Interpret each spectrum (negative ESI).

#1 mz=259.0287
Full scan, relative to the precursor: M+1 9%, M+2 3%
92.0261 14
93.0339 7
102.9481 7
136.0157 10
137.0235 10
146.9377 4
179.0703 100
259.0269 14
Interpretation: [M-H]- of C10H12O6S, probably propyl 4-hydroxybenzoate sulfate, CCCOC(=O)c1ccc(OS(=O)(=O)O)cc1. Likely class: Benzene and substituted derivatives. Retention time: 10.0 min. Energy setting: 35.
Candidates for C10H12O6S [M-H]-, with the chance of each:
- propyl 4-hydroxybenzoate sulfate, CCCOC(=O)c1ccc(OS(=O)(=O)O)cc1 76%
- something else 24%
Peaks:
- 259.0269 precursor
- 179.0703 C10H11O3- from *Oc1ccc(C(=O)OCCC)cc1
- 137.0235 C7H5O3-
- 93.0339 C6H5O-
- 92.0261 C6H4O-•

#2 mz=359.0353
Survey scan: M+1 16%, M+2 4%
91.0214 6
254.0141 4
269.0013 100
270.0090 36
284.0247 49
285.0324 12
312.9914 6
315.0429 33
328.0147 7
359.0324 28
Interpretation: Mass differences fit CO2 to 315.0429, C2H2O3 to 285.0324. Tentative formulas, best first: C16H11N2O6S- (score 0.80, explains 91%). The first would be C16H12N2O6S as [M-H]-. Assuming C16H11N2O6S-: peaks explained: 315.0429 C15H11N2O4S-, 285.0324 C14H9N2O3S-. Retention time: 10.0 min. Energy setting: 35.

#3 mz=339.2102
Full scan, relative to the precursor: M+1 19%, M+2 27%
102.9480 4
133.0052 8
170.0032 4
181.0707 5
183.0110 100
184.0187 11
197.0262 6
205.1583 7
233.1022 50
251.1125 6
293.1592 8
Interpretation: The ion is C20H32ClO2-. Another ion of the same compound would help confirm this. Retention time: 10.0 min. Energy setting: 35.

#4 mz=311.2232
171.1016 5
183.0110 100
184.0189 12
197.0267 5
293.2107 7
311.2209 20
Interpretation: The ion is C18H31O4-. The spectrum may be mixed. Retention time: 10.0 min. Energy setting: 35.

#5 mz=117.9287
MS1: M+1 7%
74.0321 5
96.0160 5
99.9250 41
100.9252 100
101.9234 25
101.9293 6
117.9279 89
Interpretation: Likely inorganic or metal-containing ion. This scan alone may not settle the call. Retention time: 10.0 min. Energy setting: 35.

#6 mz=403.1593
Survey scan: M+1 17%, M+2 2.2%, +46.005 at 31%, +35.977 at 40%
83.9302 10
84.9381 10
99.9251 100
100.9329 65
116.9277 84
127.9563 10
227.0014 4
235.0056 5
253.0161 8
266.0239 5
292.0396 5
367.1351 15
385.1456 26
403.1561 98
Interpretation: Likely iron adduct ion: FeC18H34NO3Cl-. Retention time: 10.0 min. Energy setting: 35.

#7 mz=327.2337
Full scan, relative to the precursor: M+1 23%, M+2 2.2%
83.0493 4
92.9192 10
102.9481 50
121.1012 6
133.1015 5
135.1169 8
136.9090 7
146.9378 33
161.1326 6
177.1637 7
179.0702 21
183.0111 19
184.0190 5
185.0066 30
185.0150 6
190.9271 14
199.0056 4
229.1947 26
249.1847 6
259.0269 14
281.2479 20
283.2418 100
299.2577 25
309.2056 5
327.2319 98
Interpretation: A weak lead: FA 22:6, C22H32O2, [M-H]-. Retention time: 10.0 min. Energy setting: 35.

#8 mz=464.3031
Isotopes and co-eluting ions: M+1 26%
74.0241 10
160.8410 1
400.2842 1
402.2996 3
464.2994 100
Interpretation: Likely glycocholic acid, CC(CCC(=O)NCC(=O)O)C1CCC2C3C(O)CC4CC(O)CCC4(C)C3CC(O)C12C or a close isomer (C26H43NO6, [M-H]-). Likely class: Steroids and steroid derivatives. Retention time: 10.0 min. Energy setting: 35.
Candidates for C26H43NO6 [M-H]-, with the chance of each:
- glycohyocholic acid, CC(CCC(=O)NCC(=O)O)C1CCC2C3C(O)C(O)C4CC(O)CCC4(C)C3CCC12C 16%
- glycocholic acid, CC(CCC(=O)NCC(=O)O)C1CCC2C3C(O)CC4CC(O)CCC4(C)C3CC(O)C12C 15%
- CC(CCC(=O)NCC(=O)O)C1CCC2C3(O)CCC4CC(O)CCC4(C)C3CC(O)C12C 3%
- something else 66%
Peaks:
- 464.2994 precursor
- 402.2996 C25H40NO3-
- 400.2842 C25H38NO3-
- 74.0241 C2H4NO2-

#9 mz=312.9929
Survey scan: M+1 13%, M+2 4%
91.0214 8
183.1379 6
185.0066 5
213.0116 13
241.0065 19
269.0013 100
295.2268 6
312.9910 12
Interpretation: Ion formula probably C14H5N2O5S-. Retention time: 10.0 min. Energy setting: 35.

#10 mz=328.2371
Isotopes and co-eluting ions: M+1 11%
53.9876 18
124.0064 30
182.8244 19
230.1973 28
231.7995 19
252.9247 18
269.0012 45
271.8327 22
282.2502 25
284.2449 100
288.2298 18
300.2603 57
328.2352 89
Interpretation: The ion is C22H31O2-. What was isolated is the M+1 isotope of that ion. Retention time: 10.0 min. Energy setting: 35.

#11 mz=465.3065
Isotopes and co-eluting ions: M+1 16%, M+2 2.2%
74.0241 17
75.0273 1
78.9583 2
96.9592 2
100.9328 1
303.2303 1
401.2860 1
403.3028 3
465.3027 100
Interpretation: Likely glycocholic acid, CC(CCC(=O)NCC(=O)O)C1CCC2C3C(O)CC4CC(O)CCC4(C)C3CC(O)C12C or a close isomer (C26H43NO6, [M-H]-). Likely class: Steroids and steroid derivatives. What was isolated is the M+1 isotope of that ion. Retention time: 10.0 min. Energy setting: 35.

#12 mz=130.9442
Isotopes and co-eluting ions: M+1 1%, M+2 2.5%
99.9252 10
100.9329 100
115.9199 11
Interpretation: Likely inorganic or metal-containing ion. Retention time: 10.0 min. Energy setting: 35.

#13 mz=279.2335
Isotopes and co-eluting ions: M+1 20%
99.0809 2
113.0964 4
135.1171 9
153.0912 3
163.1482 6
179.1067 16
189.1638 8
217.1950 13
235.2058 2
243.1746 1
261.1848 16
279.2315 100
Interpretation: The ion is C18H31O2-. Likely class: Fatty Acyls. Retention time: 10.0 min. Energy setting: 35.
Peaks:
- 279.2315 precursor
- 235.2058 C16H27O-
- 217.1950 C16H25-
- 189.1638 C14H21-
- 179.1067 C11H15O2-
- 163.1482 C12H19-
- 153.0912 C9H13O2-
- 135.1171 C10H15-
- 113.0964 C7H13O-
- 99.0809 C6H11O-

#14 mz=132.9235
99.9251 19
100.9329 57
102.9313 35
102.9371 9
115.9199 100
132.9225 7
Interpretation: Likely inorganic or metal-containing ion. Retention time: 10.0 min. Energy setting: 35.

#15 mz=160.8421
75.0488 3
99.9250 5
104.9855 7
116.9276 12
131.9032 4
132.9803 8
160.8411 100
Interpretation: Likely inorganic or metal-containing ion. Retention time: 10.0 min. Energy setting: 35.

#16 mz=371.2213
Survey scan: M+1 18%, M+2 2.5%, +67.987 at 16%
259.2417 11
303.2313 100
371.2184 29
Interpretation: Probably FA 20:4, C20H32O2, as [M-H+HCOONa]-. Another ion of the same compound would help confirm this. Retention time: 10.1 min. Energy setting: 35.
Peaks:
- 371.2184 precursor
- 303.2313 C20H31O2-
- 259.2417 C19H31-

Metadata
Source: Homo sapiens
MS platform: Thermo Fusion Tribrid Orbitrap
Material: colon biopsy
Clinical group: non-IBD control
Treatment: none (non-IBD control)
Sample: factor: Control; sample source: Biopsy; chromatography: Reversed phase; ACQUITY UPLC CSH C18 (100 x 1 mm, 1.7 um)
Data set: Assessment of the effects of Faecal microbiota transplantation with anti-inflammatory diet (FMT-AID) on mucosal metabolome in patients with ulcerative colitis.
